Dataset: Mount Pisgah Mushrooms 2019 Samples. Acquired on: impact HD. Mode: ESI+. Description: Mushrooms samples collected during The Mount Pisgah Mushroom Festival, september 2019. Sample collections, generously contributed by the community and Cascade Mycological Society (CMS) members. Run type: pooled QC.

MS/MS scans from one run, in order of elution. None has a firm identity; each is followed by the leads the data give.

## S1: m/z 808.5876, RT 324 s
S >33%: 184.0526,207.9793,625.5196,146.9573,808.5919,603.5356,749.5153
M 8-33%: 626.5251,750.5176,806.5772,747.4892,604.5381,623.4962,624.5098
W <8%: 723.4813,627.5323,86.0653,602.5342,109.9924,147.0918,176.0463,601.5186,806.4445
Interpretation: Precursor loses C3H9N to 749.5153. By mass alone: 147.0918 C9H11N2+. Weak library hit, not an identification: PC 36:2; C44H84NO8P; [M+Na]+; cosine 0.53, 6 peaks.

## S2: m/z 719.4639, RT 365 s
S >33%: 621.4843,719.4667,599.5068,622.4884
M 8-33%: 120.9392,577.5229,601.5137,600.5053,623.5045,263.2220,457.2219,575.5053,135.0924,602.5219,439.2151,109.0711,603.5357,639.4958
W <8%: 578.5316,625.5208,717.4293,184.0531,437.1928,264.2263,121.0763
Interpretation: Best ion formula, uncertain: C39H69NaO8P+.

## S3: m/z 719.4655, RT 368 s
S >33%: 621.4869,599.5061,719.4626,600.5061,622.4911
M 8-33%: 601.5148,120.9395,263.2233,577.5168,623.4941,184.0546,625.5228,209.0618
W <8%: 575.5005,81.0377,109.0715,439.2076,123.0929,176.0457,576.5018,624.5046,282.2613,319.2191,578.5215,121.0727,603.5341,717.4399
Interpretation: Best ion formula, uncertain: C39H69NaO8P+. Confidence 0.51.
Peak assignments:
  577.5168 = C37H69O4+ (loss of C2NaO4P)
  621.4869 = C39H66NaO4+ (loss of H3PO4)
  719.4626 = C39H69NaO8P+ (precursor)

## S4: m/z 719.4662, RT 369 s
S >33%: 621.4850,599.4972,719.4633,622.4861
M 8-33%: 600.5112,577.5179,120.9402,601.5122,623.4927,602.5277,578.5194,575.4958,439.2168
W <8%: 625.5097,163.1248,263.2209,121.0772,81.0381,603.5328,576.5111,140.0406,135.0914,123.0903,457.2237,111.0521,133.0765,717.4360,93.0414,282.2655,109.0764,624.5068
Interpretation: Best ion formula, uncertain: C39H69NaO8P+. Confidence 0.51.
Peak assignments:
  263.2209 = C14H31O4+
  577.5179 = C37H69O4+ (loss of C2NaO4P)
  621.4850 = C39H66NaO4+ (loss of H3PO4)
  719.4633 = C39H69NaO8P+ (precursor)

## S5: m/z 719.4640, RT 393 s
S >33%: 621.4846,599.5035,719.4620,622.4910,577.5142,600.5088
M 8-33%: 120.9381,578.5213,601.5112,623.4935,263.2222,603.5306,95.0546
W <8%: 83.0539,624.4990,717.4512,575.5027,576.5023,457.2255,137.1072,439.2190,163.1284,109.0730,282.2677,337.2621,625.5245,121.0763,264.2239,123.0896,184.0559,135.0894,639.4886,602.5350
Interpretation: Best ion formula, uncertain: C39H69NaO8P+. Confidence 0.51.
Peak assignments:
  263.2222 = C14H31O4+
  599.5035 = C37H68NaO4+ (loss of C2HO4P)
  621.4846 = C39H66NaO4+ (loss of H3PO4)
  622.4910 = C39H67NaO4+•
  719.4620 = C39H69NaO8P+ (precursor)

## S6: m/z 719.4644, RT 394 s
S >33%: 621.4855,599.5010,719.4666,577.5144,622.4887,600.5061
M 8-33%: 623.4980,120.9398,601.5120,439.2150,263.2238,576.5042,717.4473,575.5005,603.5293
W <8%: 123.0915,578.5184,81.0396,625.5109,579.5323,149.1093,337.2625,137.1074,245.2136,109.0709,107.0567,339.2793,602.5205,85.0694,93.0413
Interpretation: Best ion formula, uncertain: C39H69NaO8P+. Confidence 0.51.
Peak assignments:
  599.5010 = C37H68NaO4+ (loss of C2HO4P)
  621.4855 = C39H66NaO4+ (loss of H3PO4)
  623.4980 = C39H68NaO4+ (loss of HO4P)
  719.4666 = C39H69NaO8P+ (precursor)

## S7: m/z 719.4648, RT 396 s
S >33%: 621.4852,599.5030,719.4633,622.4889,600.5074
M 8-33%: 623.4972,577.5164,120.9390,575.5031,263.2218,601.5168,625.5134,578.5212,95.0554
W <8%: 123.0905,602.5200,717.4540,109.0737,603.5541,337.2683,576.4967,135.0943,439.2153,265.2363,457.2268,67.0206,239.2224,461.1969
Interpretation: Best ion formula, uncertain: C39H69NaO8P+. Confidence 0.51.
Peak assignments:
  263.2218 = C14H31O4+
  577.5164 = C37H69O4+ (loss of C2NaO4P)
  599.5030 = C37H68NaO4+ (loss of C2HO4P)
  621.4852 = C39H66NaO4+ (loss of H3PO4)
  719.4633 = C39H69NaO8P+ (precursor)

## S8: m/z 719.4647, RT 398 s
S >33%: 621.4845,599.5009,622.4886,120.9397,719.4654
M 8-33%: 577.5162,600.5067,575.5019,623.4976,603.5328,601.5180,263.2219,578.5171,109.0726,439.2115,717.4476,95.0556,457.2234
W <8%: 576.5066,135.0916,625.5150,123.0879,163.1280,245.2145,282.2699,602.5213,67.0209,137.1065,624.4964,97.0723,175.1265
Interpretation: Best ion formula, uncertain: C39H69NaO8P+. Confidence 0.51.
Peak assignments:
  263.2219 = C14H31O4+
  577.5162 = C37H69O4+ (loss of C2NaO4P)
  599.5009 = C37H68NaO4+ (loss of C2HO4P)
  621.4845 = C39H66NaO4+ (loss of H3PO4)
  623.4976 = C39H68NaO4+ (loss of HO4P)
  719.4654 = C39H69NaO8P+ (precursor)

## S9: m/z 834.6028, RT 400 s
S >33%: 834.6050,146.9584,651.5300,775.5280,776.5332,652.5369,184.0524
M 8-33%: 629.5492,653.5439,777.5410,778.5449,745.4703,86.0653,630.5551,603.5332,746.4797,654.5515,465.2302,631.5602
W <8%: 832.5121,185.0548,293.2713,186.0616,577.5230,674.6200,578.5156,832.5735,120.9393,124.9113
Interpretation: Best ion formula, uncertain: C48H85NO8P+. This spectrum alone may not be enough to confirm it. Confidence 0.64.
Peak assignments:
  578.5156 = C36H68NO4+
  603.5332 = C39H71O4+
  629.5492 = C41H73O4+
  775.5280 = C45H76O8P+ (loss of C3H9N)
  776.5332 = C45H77O8P+•
  777.5410 = C45H78O8P+ (loss of C3H7N)
  834.6050 = C48H85NO8P+ (precursor)

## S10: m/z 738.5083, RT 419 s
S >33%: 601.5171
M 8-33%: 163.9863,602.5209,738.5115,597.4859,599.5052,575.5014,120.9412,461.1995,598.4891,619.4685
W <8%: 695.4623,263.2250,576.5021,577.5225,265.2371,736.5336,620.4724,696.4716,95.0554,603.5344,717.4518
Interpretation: A weak lead: PE 34:2, C39H74NO8P, [M+Na]+. This ion alone may not settle the call. Confidence 0.64.
Peak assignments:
  601.5171 = C37H70NaO4+ (loss of C2H4NO4P)
  603.5344 = C37H72NaO4+ (loss of C2H2NO4P)
  695.4623 = C37H69NaO8P+ (loss of C2H5N)
  738.5115 = C39H74NNaO8P+ (precursor)

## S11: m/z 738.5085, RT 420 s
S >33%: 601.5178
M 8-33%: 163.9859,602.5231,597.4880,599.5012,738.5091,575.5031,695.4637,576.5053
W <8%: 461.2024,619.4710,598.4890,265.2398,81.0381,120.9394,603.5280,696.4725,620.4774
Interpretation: A weak lead: PE 34:2, C39H74NO8P, [M+Na]+. This ion alone may not settle the call. Confidence 0.61.
Peak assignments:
  599.5012 = C37H68NaO4+ (loss of C2H6NO4P)
  601.5178 = C37H70NaO4+ (loss of C2H4NO4P)
  619.4710 = C34H68O7P+ (loss of C5H6NNaO)
  695.4637 = C37H69NaO8P+ (loss of C2H5N)
  738.5091 = C39H74NNaO8P+ (precursor)

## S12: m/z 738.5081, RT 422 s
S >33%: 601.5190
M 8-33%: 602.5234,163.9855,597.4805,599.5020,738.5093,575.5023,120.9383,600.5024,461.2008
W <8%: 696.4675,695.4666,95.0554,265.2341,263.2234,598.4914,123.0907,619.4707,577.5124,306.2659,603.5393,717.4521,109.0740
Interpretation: Probably PE 34:2, C39H74NO8P, as [M+Na]+. This ion alone may not settle the call. Confidence 0.72.
Peak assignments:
  598.4914 = C33H70NNaO4P+ (loss of C6H4O4)
  599.5020 = C37H68NaO4+ (loss of C2H6NO4P)
  738.5093 = C39H74NNaO8P+ (precursor)

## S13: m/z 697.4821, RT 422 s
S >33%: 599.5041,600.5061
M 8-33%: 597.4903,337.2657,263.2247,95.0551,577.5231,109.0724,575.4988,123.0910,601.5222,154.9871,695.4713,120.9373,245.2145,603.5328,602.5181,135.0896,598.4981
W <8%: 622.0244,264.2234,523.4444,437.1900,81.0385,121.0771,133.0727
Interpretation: Likely formula C39H69O8P ([M+H]+, ion C39H70O8P+).

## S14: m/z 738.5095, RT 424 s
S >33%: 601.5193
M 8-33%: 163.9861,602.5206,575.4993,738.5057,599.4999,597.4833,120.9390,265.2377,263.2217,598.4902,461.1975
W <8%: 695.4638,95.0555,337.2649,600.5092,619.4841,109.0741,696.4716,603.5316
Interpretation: Best ion formula, uncertain: C39H74NNaO8P+. This ion alone may not settle the call. Confidence 0.57.
Peak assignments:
  263.2217 = C14H31O4+
  575.4993 = C35H68NaO4+ (loss of C4H6NO4P)
  597.4833 = C37H66NaO4+ (loss of C2H8NO4P)
  598.4902 = C33H70NNaO4P+ (loss of C6H4O4)
  599.4999 = C37H68NaO4+ (loss of C2H6NO4P)
  603.5316 = C37H72NaO4+ (loss of C2H2NO4P)
  695.4638 = C37H69NaO8P+ (loss of C2H5N)
  738.5057 = C39H74NNaO8P+ (precursor)

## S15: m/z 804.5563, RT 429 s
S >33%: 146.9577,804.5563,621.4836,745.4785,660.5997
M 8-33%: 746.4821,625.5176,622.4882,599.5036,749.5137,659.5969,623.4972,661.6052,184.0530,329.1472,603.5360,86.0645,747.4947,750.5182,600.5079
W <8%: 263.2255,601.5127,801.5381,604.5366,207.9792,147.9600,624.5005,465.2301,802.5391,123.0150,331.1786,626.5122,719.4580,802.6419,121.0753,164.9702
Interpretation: Best ion formula, uncertain: C44H80NNaO8P+. A better scan would help confirm this. Confidence 0.66.
Peak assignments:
  164.9702 = C5H3NaO3P+
  603.5360 = C39H71O4+
  745.4785 = C41H71NaO8P+ (loss of C3H9N)
  746.4821 = C41H72NaO8P+•
  747.4947 = C41H73NaO8P+ (loss of C3H7N)
  749.5137 = C43H74O8P+ (loss of CH6NNa)
  804.5563 = C44H80NNaO8P+ (precursor)

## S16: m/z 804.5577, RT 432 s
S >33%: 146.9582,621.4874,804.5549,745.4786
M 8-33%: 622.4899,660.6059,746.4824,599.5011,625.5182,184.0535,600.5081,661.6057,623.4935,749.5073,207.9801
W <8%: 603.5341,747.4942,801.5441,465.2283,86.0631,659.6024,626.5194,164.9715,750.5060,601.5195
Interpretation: Best ion formula, uncertain: C44H80NNaO8P+. A better scan would help confirm this. Confidence 0.64.
Peak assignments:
  164.9715 = C5H3NaO3P+
  600.5081 = C33H72NNaO4P+
  660.6059 = C43H80O4+•
  745.4786 = C41H71NaO8P+ (loss of C3H9N)
  747.4942 = C41H73NaO8P+ (loss of C3H7N)
  749.5073 = C41H75NaO8P+ (loss of C3H5N)
  804.5549 = C44H80NNaO8P+ (precursor)
